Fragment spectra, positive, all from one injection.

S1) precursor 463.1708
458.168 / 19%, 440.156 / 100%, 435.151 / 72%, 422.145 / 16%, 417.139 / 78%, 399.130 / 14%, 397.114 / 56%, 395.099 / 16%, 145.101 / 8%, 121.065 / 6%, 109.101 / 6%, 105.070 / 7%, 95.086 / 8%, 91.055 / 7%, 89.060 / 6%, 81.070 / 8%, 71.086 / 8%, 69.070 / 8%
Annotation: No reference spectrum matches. Formula: undetermined. Small ions: 145.101 C11H13+, 121.065 C8H9O+, 109.101 C8H13+, 105.070 C8H9+, 95.086 C7H11+, 91.055 C7H7+, 89.060 C4H9O2+, 81.070 C6H9+, 71.086 C5H11+, 69.070 C5H9+. Elutes at 6.4 min.

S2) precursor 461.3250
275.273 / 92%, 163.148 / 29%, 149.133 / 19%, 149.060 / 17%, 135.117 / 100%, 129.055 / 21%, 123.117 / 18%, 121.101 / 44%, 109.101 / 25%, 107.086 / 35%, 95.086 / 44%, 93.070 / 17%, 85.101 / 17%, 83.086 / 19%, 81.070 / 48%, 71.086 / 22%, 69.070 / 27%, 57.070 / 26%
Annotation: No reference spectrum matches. Tentative formulas, best first: C28H45O5+ 0.81. If C28H45O5+: main product ions: 275.273 C20H35+, 163.148 C12H19+, 149.133 C11H17+, 149.060 C9H9O2+, 135.117 C10H15+, 129.055 C6H9O3+, 123.117 C9H15+, 121.101 C9H13+, 109.101 C8H13+, 107.086 C8H11+, 95.086 C7H11+, 93.070 C7H9+, 85.101 C6H13+, 83.086 C6H11+, 81.070 C6H9+, 71.086 C5H11+, 69.070 C5H9+, 57.070 C4H9+. Elutes at 6.2 min.

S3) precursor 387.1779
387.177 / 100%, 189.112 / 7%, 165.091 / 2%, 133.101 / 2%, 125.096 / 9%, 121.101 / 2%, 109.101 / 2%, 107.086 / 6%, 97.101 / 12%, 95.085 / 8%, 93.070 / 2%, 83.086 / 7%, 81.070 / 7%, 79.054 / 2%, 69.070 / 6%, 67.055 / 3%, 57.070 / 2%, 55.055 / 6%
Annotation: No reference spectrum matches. Tentative formulas, best first: C15H32O9P+ 0.13; C20H28NaO6+ 0.09. Small ions: 133.101 C10H13+, 121.101 C9H13+, 109.101 C8H13+, 107.086 C8H11+, 97.101 C7H13+, 95.085 C7H11+, 93.070 C7H9+, 83.086 C6H11+, 81.070 C6H9+, 79.054 C6H7+, 69.070 C5H9+, 67.055 C5H7+, 57.070 C4H9+, 55.055 C4H7+. Elutes at 6.2 min.

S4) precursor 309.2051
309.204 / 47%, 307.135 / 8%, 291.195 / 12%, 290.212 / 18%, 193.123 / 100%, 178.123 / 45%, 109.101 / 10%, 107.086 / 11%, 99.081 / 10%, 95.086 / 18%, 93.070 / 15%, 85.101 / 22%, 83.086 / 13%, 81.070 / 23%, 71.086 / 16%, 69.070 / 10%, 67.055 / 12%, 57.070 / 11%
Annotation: A weak lead: FA 18:4;O2, C18H28O4, [M+H]+. Elutes at 6.2 min.
Peaks: 57.070 C4H9+; 67.055 C5H7+; 69.070 C5H9+; 71.086 C5H11+; 81.070 C6H9+; 83.086 C6H11+; 85.101 C6H13+; 93.070 C7H9+; 95.086 C7H11+; 99.081 C6H11O+; 107.086 C8H11+; 109.101 C8H13+; 193.123 C12H17O2+; 291.195 C18H27O3+; 309.204 C18H29O4+ (precursor)

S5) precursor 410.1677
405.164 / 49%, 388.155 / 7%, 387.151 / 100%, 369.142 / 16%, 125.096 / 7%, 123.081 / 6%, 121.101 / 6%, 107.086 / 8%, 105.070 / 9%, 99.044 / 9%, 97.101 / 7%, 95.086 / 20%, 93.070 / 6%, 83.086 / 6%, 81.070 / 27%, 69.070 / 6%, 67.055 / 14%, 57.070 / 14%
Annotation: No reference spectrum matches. Formula: undetermined. Small ions: 123.081 C8H11O+, 121.101 C9H13+, 107.086 C8H11+, 105.070 C8H9+, 99.044 C5H7O2+, 97.101 C7H13+, 95.086 C7H11+, 93.070 C7H9+, 83.086 C6H11+, 81.070 C6H9+, 69.070 C5H9+, 67.055 C5H7+, 57.070 C4H9+. Elutes at 6.2 min.

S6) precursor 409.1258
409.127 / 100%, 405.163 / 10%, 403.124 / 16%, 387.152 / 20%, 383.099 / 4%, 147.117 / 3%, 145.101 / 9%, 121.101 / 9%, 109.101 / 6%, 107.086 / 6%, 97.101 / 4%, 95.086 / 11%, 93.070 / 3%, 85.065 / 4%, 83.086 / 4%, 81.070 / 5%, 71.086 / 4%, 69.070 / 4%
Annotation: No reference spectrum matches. Formula: undetermined. Small ions: 147.117 C11H15+, 145.101 C11H13+, 121.101 C9H13+, 109.101 C8H13+, 107.086 C8H11+, 97.101 C7H13+, 95.086 C7H11+, 93.070 C7H9+, 85.065 C5H9O+, 83.086 C6H11+, 81.070 C6H9+, 71.086 C5H11+, 69.070 C5H9+. Elutes at 6.2 min.

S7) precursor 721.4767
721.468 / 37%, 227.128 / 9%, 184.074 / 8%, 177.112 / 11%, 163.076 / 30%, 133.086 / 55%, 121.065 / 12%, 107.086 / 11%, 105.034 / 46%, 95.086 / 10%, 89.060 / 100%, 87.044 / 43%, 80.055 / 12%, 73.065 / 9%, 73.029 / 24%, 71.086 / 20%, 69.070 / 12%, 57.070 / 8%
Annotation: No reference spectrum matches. Formula: undetermined. Small ions: 133.086 C6H13O3+, 121.065 C8H9O+, 107.086 C8H11+, 95.086 C7H11+, 89.060 C4H9O2+, 87.044 C4H7O2+, 73.065 C4H9O+, 73.029 C3H5O2+, 71.086 C5H11+, 69.070 C5H9+, 57.070 C4H9+. Possible markers: 133.086 (polyethylene glycol unit), 89.060 (polyethylene glycol unit). Elutes at 6.4 min.

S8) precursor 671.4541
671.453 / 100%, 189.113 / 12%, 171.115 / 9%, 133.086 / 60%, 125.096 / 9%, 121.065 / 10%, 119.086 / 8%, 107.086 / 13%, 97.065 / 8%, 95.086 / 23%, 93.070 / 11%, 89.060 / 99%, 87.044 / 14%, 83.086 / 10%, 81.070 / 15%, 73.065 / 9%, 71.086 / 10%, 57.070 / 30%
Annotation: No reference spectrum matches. Tentative formulas, best first: C40H63O8+ 0.21. Small ions: 125.096 C8H13O+, 121.065 C8H9O+, 119.086 C9H11+, 107.086 C8H11+, 95.086 C7H11+, 93.070 C7H9+, 89.060 C4H9O2+, 87.044 C4H7O2+, 83.086 C6H11+, 81.070 C6H9+, 73.065 C4H9O+, 71.086 C5H11+, 57.070 C4H9+. Possible markers: 89.060 (polyethylene glycol unit). Elutes at 6.3 min.

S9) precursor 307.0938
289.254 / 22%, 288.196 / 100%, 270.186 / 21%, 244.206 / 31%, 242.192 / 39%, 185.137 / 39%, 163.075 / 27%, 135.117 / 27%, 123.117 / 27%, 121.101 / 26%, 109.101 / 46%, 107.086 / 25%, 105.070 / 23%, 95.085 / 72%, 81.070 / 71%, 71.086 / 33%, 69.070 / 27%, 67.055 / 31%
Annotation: Likely formula C17H16O4 ([M+Na]+, ion C17H16NaO4+). This scan alone may not settle the call. Elutes at 6.3 min.
Candidates for C17H16O4 [M+Na]+, with the chance of each: CC(COC(=O)c1ccccc1)OC(=O)c1ccccc1, p=0.38; 3-benzoyloxypropyl benzoate, O=C(OCCCOC(=O)c1ccccc1)c1ccccc1, p=0.11; other, p=0.51
Peaks: 67.055 C5H7+; 69.070 C5H9+; 71.086 C5H11+; 81.070 C6H9+; 95.085 C7H11+; 105.070 C8H9+; 107.086 C8H11+; 121.101 C9H13+; 163.075 C10H11O2+

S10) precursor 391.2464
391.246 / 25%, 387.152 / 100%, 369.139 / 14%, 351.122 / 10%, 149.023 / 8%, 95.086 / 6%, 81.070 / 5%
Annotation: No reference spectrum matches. Formula: undetermined. Small ions: 95.086 C7H11+, 81.070 C6H9+. Elutes at 6.2 min.

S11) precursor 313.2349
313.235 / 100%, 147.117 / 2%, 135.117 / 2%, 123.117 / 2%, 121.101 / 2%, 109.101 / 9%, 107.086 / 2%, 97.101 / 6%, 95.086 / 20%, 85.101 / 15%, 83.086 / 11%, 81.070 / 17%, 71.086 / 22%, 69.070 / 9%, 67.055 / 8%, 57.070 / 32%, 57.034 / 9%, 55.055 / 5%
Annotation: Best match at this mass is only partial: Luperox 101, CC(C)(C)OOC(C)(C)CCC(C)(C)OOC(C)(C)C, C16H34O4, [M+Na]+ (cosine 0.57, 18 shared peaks). Formula: undetermined. Small ions: 109.101 C8H13+, 107.086 C8H11+, 97.101 C7H13+, 95.086 C7H11+, 85.101 C6H13+, 83.086 C6H11+, 81.070 C6H9+, 71.086 C5H11+, 69.070 C5H9+, 67.055 C5H7+, 57.070 C4H9+, 57.034 C3H5O+, 55.055 C4H7+. Elutes at 6.3 min.

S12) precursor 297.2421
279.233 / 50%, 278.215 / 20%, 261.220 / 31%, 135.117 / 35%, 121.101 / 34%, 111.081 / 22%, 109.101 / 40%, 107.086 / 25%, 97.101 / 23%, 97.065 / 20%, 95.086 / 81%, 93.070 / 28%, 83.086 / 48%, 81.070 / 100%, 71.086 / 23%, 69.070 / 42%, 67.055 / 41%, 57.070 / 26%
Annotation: A weak lead: FA 18:2;O, C18H32O3, [M+H]+. Elutes at 6.2 min.
Peaks: 57.070 C4H9+; 67.055 C5H7+; 69.070 C5H9+; 71.086 C5H11+; 81.070 C6H9+; 83.086 C6H11+; 93.070 C7H9+; 95.086 C7H11+; 97.065 C6H9O+; 97.101 C7H13+; 107.086 C8H11+; 109.101 C8H13+; 111.081 C7H11O+; 121.101 C9H13+; 135.117 C10H15+; 279.233 C18H31O2+

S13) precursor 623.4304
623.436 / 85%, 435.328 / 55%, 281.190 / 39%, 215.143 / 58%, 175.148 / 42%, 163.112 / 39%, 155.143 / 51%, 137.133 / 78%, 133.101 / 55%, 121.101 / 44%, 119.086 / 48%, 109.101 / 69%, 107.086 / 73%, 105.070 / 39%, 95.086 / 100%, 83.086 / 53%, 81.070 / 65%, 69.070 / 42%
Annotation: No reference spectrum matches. Tentative formulas, best first: C39H59O6+ 0.85. The first would be C39H58O6 as [M+H]+. If C39H59O6+: fragments: 435.328 C30H43O2+, 281.190 C20H25O+, 215.143 C15H19O+, 175.148 C13H19+, 163.112 C11H15O+, 155.143 C10H19O+, 137.133 C10H17+, 133.101 C10H13+, 121.101 C9H13+, 119.086 C9H11+, 109.101 C8H13+, 107.086 C8H11+, 105.070 C8H9+, 95.086 C7H11+, 83.086 C6H11+, 81.070 C6H9+, 69.070 C5H9+. Elutes at 6.4 min.

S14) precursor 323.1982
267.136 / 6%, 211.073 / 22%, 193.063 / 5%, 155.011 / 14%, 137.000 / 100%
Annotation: Likely butyl 3-dibutoxyphosphorylpropanoate, CCCCOC(=O)CCP(=O)(OCCCC)OCCCC (C15H31O5P, [M+H]+). Elutes at 6.2 min.
Candidates for C15H31O5P [M+H]+, with the chance of each: butyl 3-dibutoxyphosphorylpropanoate, CCCCOC(=O)CCP(=O)(OCCCC)OCCCC, p=0.73; other, p=0.27
Peaks: 137.000 C3H6O4P+; 155.011 C3H8O5P+; 193.063 C7H14O4P+; 211.073 C7H16O5P+; 267.136 C11H24O5P+

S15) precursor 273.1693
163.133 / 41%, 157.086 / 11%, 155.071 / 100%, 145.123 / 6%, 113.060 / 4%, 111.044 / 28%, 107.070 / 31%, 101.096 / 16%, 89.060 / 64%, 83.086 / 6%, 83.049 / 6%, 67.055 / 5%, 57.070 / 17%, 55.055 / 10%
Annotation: Best ion formula, uncertain: C14H25O5+. Elutes at 6.4 min.
Candidates for C14H26O6 [M+H-H2O]+, with the chance of each: 6-[2-(2-butoxyethoxy)ethoxy]-6-oxohexanoic acid, CCCCOCCOCCOC(=O)CCCCC(=O)O, p=0.14; other, p=0.86
Peaks: 55.055 C4H7+; 57.070 C4H9+; 67.055 C5H7+; 83.049 C5H7O+; 83.086 C6H11+; 89.060 C4H9O2+; 101.096 C6H13O+; 107.070 C4H11O3+; 111.044 C6H7O2+; 113.060 C6H9O2+; 145.123 C8H17O2+; 155.071 C8H11O3+; 157.086 C8H13O3+; 163.133 C8H19O3+

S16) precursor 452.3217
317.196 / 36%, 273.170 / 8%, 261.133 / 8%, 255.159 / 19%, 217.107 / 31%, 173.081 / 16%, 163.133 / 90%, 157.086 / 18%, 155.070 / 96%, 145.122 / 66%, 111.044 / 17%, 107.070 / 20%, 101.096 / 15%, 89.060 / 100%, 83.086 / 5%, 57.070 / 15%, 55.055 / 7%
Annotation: Likely Bis[2-(2-butoxyethoxy)ethyl] hexandioate, CCCCOCCOCCOC(=O)CCCCC(=O)OCCOCCOCCCC (C22H42O8, [M+NH4]+). Elutes at 6.4 min.
Candidates for C22H42O8 [M+NH4]+, with the chance of each: Bis[2-(2-butoxyethoxy)ethyl] hexandioate, CCCCOCCOCCOC(=O)CCCCC(=O)OCCOCCOCCCC, p=0.71; bis[2-(2-butoxyethoxy)ethyl] 2-propylpropanedioate, CCCCOCCOCCOC(=O)C(CCC)C(=O)OCCOCCOCCCC, p=0.03; other, p=0.26
Peaks: 55.055 C4H7+; 57.070 C4H9+ (*CCCC); 83.086 C6H11+; 89.060 C4H9O2+; 101.096 C6H13O+ (*CCOCCCC); 107.070 C4H11O3+; 111.044 C6H7O2+; 145.122 C8H17O2+ (*CCOCCOCCCC); 155.070 C8H11O3+; 157.086 C8H13O3+; 163.133 C8H19O3+ (*OCCOCCOCCCC); 173.081 C8H13O4+; 217.107 C10H17O5+

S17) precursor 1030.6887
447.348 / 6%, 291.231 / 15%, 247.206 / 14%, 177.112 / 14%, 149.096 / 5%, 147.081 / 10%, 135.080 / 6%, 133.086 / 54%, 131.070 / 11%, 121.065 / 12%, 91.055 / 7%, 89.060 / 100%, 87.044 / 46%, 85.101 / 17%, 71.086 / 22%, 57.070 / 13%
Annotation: Likely CCCCCCCCCc1ccc(OCCOCCOCCOCCOCCOCCOCCOCCOCCOCCOCCOCCOCCOCCOCCOCCOCCOCCO)cc1 (C51H96O19, [M+NH4]+). Elutes at 6.7 min.
Candidates for C51H96O19 [M+NH4]+, with the chance of each: CCCCCCCCCc1ccc(OCCOCCOCCOCCOCCOCCOCCOCCOCCOCCOCCOCCOCCOCCOCCOCCOCCOCCO)cc1, p=0.74; other, p=0.26
Peaks: 57.070 C4H9+ (*CCCC); 71.086 C5H11+ (*CCCCC); 85.101 C6H13+ (*CCCCCC); 87.044 C4H7O2+; 89.060 C4H9O2+ (*CCOCCO); 91.055 C7H7+ benzyl/tropylium; 121.065 C8H9O+; 131.070 C6H11O3+; 133.086 C6H13O3+ (*CCOCCOCCO); 135.080 C9H11O+; 147.081 C10H11O+; 149.096 C10H13O+; 177.112 C8H17O4+ (*CCOCCOCCOCCO); 247.206 C17H27O+ (*CCOc1ccc(CCCCCCCCC)cc1); 291.231 C19H31O2+ (*CCOCCOc1ccc(CCCCCCCCC)cc1); 447.348 C28H47O4+

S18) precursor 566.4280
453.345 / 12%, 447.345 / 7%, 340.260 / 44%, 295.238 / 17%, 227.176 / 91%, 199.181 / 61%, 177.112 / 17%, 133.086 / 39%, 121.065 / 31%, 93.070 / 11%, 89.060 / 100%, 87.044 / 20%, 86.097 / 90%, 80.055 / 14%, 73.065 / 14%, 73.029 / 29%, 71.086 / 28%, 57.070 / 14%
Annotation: Likely formula C30H55N5O5 ([M+H]+, ion C30H56N5O5+). Elutes at 6.4 min.
Candidates for C30H55N5O5 [M+H]+, with the chance of each: CC(C)CC1NC(=O)C(CC(C)C)NC(=O)C(CC(C)C)NC(=O)C(CC(C)C)NC(=O)C(CC(C)C)NC1=O, p=0.08; Viscumamide, CCC(C)C1NC(=O)C(CC(C)C)NC(=O)C(C(C)CC)NC(=O)C(CC(C)C)NC(=O)C(CC(C)C)NC1=O, p=0.07; other, p=0.85
Peaks: 57.070 C4H9+; 71.086 C5H11+; 73.029 C3H5O2+; 73.065 C4H9O+; 86.097 C5H12N+; 87.044 C4H7O2+; 93.070 C7H9+; 121.065 C8H9O+; 199.181 C11H23N2O+; 227.176 C12H23N2O2+; 295.238 C17H31N2O2+; 340.260 C18H34N3O3+; 453.345 C24H45N4O4+

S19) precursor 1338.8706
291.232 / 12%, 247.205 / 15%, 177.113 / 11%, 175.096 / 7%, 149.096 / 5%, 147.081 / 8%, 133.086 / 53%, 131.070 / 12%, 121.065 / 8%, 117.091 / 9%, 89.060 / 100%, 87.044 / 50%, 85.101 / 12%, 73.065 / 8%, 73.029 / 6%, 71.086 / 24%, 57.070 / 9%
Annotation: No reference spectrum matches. Formula: undetermined. Small ions: 149.096 C10H13O+, 133.086 C6H13O3+, 131.070 C6H11O3+, 121.065 C8H9O+, 117.091 C6H13O2+, 89.060 C4H9O2+, 87.044 C4H7O2+, 85.101 C6H13+, 73.065 C4H9O+, 73.029 C3H5O2+, 71.086 C5H11+, 57.070 C4H9+. Possible markers: 133.086 (polyethylene glycol unit), 89.060 (polyethylene glycol unit). Elutes at 6.6 min.

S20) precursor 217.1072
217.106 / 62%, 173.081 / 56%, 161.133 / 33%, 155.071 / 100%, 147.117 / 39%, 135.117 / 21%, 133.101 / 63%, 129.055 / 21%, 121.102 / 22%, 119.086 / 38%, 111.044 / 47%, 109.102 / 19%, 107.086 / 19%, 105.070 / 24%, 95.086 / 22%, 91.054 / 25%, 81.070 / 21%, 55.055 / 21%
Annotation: Best ion formula, uncertain: C10H17O5+. This spectrum alone may not be enough to confirm it. Elutes at 6.4 min.
Peaks: 55.055 C4H7+; 81.070 C6H9+; 91.054 C7H7+; 95.086 C7H11+; 105.070 C8H9+; 107.086 C8H11+; 109.102 C8H13+; 111.044 C6H7O2+; 119.086 C9H11+; 121.102 C9H13+; 129.055 C6H9O3+; 155.071 C8H11O3+; 173.081 C8H13O4+; 217.106 C10H17O5+ (precursor)

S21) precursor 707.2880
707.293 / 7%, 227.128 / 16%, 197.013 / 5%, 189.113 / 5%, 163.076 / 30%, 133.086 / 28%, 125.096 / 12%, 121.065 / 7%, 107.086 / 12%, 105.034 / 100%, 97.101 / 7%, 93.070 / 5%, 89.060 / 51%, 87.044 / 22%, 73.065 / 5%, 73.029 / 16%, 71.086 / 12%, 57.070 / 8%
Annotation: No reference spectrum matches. Tentative formulas, best first: C35H47O15+ 0.26; C30H47N2O17+ 0.18. Small ions: 133.086 C6H13O3+, 125.096 C8H13O+, 121.065 C8H9O+, 107.086 C8H11+, 97.101 C7H13+, 93.070 C7H9+, 89.060 C4H9O2+, 87.044 C4H7O2+, 73.065 C4H9O+, 73.029 C3H5O2+, 71.086 C5H11+, 57.070 C4H9+. Possible markers: 133.086 (polyethylene glycol unit), 89.060 (polyethylene glycol unit). Elutes at 6.4 min.

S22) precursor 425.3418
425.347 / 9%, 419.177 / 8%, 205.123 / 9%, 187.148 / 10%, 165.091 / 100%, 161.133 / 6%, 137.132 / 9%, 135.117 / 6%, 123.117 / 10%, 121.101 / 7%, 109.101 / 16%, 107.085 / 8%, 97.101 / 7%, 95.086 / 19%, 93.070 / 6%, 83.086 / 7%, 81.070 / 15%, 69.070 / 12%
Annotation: [M+H]+ of C29H44O2; best candidate, uncertain: alpha-Tocotrienol, CC(C)=CCCC(C)=CCCC(C)=CCCC1(C)CCc2c(C)c(O)c(C)c(C)c2O1. Likely class: Prenol lipids. Elutes at 6.4 min.
Candidates for C29H44O2 [M+H]+, with the chance of each: alpha-Tocotrienol, CC(C)=CCCC(C)=CCCC(C)=CCCC1(C)CCc2c(C)c(O)c(C)c(C)c2O1, p=0.65; C=CC(=C(C)CCC=C(C)CCCC(C)C)C1(C)CCc2c(C)c(O)c(C)c(C)c2O1, p=0.03; other, p=0.32
Peaks: 69.070 C5H9+; 81.070 C6H9+; 83.086 C6H11+; 93.070 C7H9+; 95.086 C7H11+; 97.101 C7H13+; 107.085 C8H11+; 109.101 C8H13+; 121.101 C9H13+; 123.117 C9H15+; 135.117 C10H15+; 137.132 C10H17+; 161.133 C12H17+; 165.091 C10H13O2+; 187.148 C14H19+; 205.123 C13H17O2+

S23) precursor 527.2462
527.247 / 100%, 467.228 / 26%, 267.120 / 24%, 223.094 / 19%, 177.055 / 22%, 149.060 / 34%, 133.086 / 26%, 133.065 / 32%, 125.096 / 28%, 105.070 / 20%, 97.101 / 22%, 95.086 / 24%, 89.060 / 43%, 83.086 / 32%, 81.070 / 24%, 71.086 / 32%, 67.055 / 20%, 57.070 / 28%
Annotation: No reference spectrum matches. Tentative formulas, best first: C24H40NaO11+ 0.31. Losses from the precursor: C2H4O2 to 467.228. Small ions: 133.086 C6H13O3+, 125.096 C8H13O+, 105.070 C8H9+, 97.101 C7H13+, 95.086 C7H11+, 89.060 C4H9O2+, 83.086 C6H11+, 81.070 C6H9+, 71.086 C5H11+, 67.055 C5H7+, 57.070 C4H9+. Possible markers: 133.086 (polyethylene glycol unit), 89.060 (polyethylene glycol unit). Elutes at 6.3 min.

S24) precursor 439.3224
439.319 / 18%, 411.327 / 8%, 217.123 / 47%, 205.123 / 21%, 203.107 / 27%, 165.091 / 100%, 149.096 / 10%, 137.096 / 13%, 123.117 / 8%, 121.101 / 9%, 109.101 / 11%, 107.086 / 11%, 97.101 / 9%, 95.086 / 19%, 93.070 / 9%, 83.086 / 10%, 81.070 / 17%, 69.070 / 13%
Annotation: Best ion formula, uncertain: C29H43O3+. Elutes at 6.3 min.
Peaks: 69.070 C5H9+; 81.070 C6H9+; 83.086 C6H11+; 93.070 C7H9+; 95.086 C7H11+; 97.101 C7H13+; 107.086 C8H11+; 109.101 C8H13+; 121.101 C9H13+; 123.117 C9H15+; 137.096 C9H13O+; 149.096 C10H13O+; 165.091 C10H13O2+; 203.107 C13H15O2+; 205.123 C13H17O2+; 217.123 C14H17O2+; 411.327 C28H43O2+; 439.319 C29H43O3+ (precursor)

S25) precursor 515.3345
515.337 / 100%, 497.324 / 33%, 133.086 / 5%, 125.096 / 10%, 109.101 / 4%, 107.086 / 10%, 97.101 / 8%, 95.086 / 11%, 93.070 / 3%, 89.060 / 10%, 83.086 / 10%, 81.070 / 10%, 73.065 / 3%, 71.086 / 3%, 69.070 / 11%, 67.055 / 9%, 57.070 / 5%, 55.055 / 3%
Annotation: Likely formula C29H48O6 ([M+Na]+, ion C29H48NaO6+). This scan alone may not settle the call. Elutes at 6.3 min.
Peaks: 55.055 C4H7+; 57.070 C4H9+; 67.055 C5H7+; 69.070 C5H9+; 71.086 C5H11+; 73.065 C4H9O+; 81.070 C6H9+; 83.086 C6H11+; 93.070 C7H9+; 95.086 C7H11+; 97.101 C7H13+; 107.086 C8H11+; 109.101 C8H13+; 125.096 C8H13O+; 497.324 C29H46NaO5+; 515.337 C29H48NaO6+ (precursor)

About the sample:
Species: Homo sapiens
Instrument: Q Exactive
Preparation in this study: Swabs extracted with 100% water, 50% or 90% ethanol, or 50% or 90% methanol; C18 reversed-phase UHPLC, Q Exactive, positive mode LC-MS/MS.
Run details: material: feces; swab type: S3; method: C18 RP-UHPLC Q Exactive positive; extract: 50% ethanol
Title: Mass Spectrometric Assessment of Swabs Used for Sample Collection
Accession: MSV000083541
